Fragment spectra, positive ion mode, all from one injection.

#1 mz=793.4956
strong (>30%): 195.0029 [C3H9NaO6P+] 337.2729 339.2885
medium (5-30%): 109.0998 120.9640 176.9970 184.0736 313.2782 338.2740 340.2924 361.2629 363.2762 [C19H39O6+] 457.2313 [C21H39NaO7P+] 459.2356 599.4990 600.5072 601.5094 737.5146 738.5110 791.4688 791.6332 793.4907 [C42H75NaO10P+ precursor]
Call: Best ion formula, uncertain: C42H75NaO10P+. Estimated probability 0.65. tR 12.4 min.

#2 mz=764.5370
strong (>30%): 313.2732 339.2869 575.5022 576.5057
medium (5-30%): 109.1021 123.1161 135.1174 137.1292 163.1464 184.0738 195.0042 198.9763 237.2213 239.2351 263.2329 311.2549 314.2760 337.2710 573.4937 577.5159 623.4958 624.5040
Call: Fragments with one fitting formula: 135.1174 C10H15+, 123.1161 C9H15+, 109.1021 C8H13+. Formula: undetermined. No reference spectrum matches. tR 13.1 min.

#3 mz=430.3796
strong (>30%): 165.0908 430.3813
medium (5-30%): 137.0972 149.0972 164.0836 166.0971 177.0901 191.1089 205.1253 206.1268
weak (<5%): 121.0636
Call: Fragments with one fitting formula: 149.0972 C10H13O+. Ranked ion formulas (unconfirmed): C27H48N3O+ (53% of fragment height). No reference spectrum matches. tR 13.5 min.

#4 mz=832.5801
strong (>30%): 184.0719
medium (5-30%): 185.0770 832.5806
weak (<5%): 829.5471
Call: Best ion formula, uncertain: C48H83NO8P+. This scan alone may not settle the call. tR 16.0 min.

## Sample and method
Sample origin: Homo sapiens
Mass spectrometer: maXis
Sample: clinical group: cystic fibrosis; material: lung tissue; extract: ethyl acetate:methanol:water 2:2:1
Dataset: Cystic Fibrosis Human lung tissue
Accession: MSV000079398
